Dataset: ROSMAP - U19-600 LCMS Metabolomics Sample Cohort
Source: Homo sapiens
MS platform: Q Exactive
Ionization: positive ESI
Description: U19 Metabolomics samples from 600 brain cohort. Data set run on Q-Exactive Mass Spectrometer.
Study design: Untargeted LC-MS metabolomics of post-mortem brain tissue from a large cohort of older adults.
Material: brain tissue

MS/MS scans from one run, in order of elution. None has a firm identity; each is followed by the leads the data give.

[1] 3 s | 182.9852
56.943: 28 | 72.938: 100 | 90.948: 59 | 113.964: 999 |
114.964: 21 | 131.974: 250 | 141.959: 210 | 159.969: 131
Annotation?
Reads as inorganic or metal-containing ion.

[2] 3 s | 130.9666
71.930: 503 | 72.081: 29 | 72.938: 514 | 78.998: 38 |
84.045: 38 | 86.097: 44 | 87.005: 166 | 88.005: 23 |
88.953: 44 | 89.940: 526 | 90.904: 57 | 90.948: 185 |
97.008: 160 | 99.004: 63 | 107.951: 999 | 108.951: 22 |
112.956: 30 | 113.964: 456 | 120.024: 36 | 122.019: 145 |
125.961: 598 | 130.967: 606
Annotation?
Probably not a sample metabolite as such: iron adduct ion, FeC2H5NO2+.

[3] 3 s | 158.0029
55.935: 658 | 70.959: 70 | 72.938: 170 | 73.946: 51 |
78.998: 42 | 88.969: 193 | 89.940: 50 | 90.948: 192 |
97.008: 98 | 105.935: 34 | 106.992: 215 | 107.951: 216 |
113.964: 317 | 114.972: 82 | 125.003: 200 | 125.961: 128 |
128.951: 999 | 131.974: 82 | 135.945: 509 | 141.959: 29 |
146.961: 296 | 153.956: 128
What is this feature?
Reads as inorganic or metal-containing ion.

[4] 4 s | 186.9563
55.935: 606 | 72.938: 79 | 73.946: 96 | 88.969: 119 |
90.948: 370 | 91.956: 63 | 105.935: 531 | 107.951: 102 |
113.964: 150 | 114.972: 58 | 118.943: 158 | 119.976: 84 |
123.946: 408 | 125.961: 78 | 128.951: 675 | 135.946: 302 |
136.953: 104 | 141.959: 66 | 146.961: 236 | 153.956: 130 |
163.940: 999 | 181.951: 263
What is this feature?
Reads as inorganic or metal-containing ion.

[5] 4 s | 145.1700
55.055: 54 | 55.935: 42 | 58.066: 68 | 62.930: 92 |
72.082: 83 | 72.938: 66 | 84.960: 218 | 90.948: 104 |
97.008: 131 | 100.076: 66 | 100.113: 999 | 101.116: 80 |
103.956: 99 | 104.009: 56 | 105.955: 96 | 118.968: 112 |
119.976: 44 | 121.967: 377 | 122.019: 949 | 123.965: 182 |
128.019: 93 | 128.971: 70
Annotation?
C8H21N2+; most likely C8H20N2 as [M+H]+. No structure assigned. Some main peaks are unassigned, so the spectrum may be mixed.

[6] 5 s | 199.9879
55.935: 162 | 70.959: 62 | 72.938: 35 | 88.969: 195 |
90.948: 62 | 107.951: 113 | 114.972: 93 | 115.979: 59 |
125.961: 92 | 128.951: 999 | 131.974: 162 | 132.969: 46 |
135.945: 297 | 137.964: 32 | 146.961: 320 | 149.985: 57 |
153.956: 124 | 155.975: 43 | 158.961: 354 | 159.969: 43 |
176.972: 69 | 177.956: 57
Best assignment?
Reads as inorganic or metal-containing ion.

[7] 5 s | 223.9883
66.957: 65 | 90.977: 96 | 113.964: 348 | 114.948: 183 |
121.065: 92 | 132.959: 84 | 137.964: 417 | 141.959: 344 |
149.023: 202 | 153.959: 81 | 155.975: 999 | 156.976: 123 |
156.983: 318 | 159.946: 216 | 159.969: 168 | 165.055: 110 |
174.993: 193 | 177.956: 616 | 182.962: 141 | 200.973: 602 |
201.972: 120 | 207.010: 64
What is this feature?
Reads as inorganic or metal-containing ion.

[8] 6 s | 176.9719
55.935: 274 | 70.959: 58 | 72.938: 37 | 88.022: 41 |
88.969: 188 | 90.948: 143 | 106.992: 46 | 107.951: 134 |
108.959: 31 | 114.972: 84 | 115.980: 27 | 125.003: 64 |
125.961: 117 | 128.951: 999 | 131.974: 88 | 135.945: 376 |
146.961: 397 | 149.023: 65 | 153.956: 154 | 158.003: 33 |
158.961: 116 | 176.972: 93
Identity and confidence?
Reads as inorganic or metal-containing ion.

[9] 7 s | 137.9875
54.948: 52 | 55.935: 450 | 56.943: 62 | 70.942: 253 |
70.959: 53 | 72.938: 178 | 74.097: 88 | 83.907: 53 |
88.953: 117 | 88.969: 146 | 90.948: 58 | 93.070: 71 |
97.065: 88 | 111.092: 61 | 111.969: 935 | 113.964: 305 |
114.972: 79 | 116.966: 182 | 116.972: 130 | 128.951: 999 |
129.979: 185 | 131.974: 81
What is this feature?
Reads as inorganic or metal-containing ion.

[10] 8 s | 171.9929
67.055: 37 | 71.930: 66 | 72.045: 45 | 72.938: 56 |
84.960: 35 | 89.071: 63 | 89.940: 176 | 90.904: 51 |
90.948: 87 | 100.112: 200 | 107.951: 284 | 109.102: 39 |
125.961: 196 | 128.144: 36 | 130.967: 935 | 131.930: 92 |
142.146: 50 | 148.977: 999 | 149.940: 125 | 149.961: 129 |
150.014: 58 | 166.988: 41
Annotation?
Reads as inorganic or metal-containing ion.

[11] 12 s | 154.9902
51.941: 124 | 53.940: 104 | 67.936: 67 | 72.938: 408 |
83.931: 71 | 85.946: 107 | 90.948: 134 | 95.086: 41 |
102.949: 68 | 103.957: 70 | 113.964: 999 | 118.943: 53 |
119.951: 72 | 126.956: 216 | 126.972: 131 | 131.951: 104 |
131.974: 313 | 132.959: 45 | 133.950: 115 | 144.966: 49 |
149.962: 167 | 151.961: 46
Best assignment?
Reads as inorganic or metal-containing ion.

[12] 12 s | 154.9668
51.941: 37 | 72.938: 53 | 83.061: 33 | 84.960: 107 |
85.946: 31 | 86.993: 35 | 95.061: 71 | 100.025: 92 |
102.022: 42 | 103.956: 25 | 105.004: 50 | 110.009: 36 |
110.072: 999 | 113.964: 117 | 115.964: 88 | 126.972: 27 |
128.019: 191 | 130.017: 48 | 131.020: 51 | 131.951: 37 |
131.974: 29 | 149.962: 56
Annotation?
Reads as inorganic or metal-containing ion. This scan alone may not settle the call.

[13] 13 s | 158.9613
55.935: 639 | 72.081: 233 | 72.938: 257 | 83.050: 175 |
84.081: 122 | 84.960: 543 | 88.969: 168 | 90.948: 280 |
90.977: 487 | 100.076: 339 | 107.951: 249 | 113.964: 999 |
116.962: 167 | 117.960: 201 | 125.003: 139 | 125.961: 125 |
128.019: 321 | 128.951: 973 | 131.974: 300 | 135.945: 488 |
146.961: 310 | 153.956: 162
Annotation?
Reads as inorganic or metal-containing ion.

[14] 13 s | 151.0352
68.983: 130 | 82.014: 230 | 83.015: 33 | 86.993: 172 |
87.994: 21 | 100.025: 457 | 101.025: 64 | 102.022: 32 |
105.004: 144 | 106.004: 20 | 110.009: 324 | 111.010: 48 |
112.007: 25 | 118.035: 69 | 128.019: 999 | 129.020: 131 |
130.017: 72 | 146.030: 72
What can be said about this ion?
Probably not a sample metabolite as such: magnesium adduct ion, MgC5H7N2O2+.

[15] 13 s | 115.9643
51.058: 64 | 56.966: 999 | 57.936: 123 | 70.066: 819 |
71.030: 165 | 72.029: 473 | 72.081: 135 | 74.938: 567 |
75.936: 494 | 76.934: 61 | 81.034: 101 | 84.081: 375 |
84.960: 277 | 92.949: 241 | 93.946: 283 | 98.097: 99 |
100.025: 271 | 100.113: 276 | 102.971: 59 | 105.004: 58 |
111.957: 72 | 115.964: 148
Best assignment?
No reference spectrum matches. No formula scored well.

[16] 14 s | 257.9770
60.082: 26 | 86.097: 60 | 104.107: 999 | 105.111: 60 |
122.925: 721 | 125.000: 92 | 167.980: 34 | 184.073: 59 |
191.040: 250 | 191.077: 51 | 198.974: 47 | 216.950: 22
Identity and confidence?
Reads as inorganic or metal-containing ion. This scan alone may not settle the call.

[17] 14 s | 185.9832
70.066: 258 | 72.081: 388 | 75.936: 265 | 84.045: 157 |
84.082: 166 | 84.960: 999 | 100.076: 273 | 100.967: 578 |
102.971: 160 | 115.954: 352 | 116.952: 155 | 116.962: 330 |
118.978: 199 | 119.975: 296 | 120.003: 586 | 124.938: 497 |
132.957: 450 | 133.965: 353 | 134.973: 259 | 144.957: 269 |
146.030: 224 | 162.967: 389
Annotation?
Reads as inorganic or metal-containing ion.

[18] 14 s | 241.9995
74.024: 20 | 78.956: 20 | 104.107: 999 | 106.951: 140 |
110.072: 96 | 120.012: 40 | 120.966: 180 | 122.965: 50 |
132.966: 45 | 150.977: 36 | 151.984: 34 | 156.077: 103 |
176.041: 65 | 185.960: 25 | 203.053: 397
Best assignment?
Reads as inorganic or metal-containing ion. This scan alone may not settle the call.

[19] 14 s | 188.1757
60.082: 74 C3H10N+ (loss of C6H12N2O) | 70.066: 172 C4H8N+ (loss of C5H14N2O) | 72.081: 999 C4H10N+ (loss of C5H12N2O) | 74.072: 84 |
84.045: 159 C4H6NO+ (loss of C5H16N2) | 84.081: 268 C5H10N+ (loss of C4H12N2O) | 100.076: 867 C5H10NO+ (loss of C4H12N2) | 114.092: 80 C6H12NO+ (loss of C3H10N2) |
116.071: 103 | 117.102: 159 C5H13N2O+ (loss of C4H9N) | 119.030: 128 | 126.055: 70 |
127.087: 82 | 130.050: 115 | 130.086: 238 | 147.025: 360 |
148.004: 70 | 171.149: 397 C9H19N2O+ (loss of NH3) | 172.060: 87 | 172.152: 68 |
184.013: 89 | 188.176: 403 C9H22N3O+ (precursor)
What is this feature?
[M+H]+ of C9H21N3O, probably N1-Acetylspermidine, CC(=O)NCCCNCCCCN. Class: Carboximidic acids and derivatives.
Chance of each structure for C9H21N3O [M+H]+: N1-Acetylspermidine, CC(=O)NCCCNCCCCN: 0.76 | N8-Acetylspermidine, CC(=O)NCCCCNCCCN: 0.03 | something else: 0.21

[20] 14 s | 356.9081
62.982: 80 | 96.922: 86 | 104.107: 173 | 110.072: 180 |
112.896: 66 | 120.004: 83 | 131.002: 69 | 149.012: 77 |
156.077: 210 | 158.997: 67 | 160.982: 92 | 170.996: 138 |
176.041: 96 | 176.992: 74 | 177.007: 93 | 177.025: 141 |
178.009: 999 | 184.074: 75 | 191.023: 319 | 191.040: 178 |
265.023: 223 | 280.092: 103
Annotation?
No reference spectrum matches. No formula scored well. Fragments with one fitting formula: 156.077 C6H10N3O2+, 110.072 C5H8N3+, 104.107 C5H14NO+. Often a marker: 110.072 (histidine immonium), 104.107 (choline); isomers are possible.

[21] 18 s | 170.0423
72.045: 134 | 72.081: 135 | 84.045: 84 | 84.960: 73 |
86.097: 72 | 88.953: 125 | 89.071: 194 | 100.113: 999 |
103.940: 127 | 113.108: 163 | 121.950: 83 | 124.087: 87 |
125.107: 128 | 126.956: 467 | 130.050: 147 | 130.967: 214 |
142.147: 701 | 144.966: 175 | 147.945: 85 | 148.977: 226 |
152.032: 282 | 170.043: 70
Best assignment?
C5H9NNaO4+; most likely C5H9NO4 as [M+Na]+. No structure assigned. Some main peaks are unassigned, so the spectrum may be mixed.

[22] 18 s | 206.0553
72.082: 59 C4H10N+ (loss of CH4NaO4P) | 84.045: 79 C4H6NO+ (loss of CH8NaO3P) | 84.960: 54 | 85.029: 88 |
86.097: 224 C5H12N+ (loss of H2NaO4P) | 97.029: 47 | 102.056: 114 | 109.029: 140 |
115.040: 39 | 116.053: 64 | 116.964: 44 | 128.951: 61 |
130.050: 40 | 143.035: 52 | 144.066: 45 | 145.061: 39 |
146.982: 999 C2H5NaO4P+ (loss of C3H9N) | 161.003: 55 | 161.961: 65 | 162.034: 44 |
184.970: 41 | 206.055: 287 C5H14NNaO4P+ (precursor)
Annotation?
[M+Na]+ of C5H14NO4P; best candidate, uncertain: Phosphocholine, C[N+](C)(C)CCOP(=O)([O-])O.
Chance of each structure for C5H14NO4P [M+Na]+: Phosphocholine, C[N+](C)(C)CCOP(=O)([O-])O: 0.56 | something else: 0.44
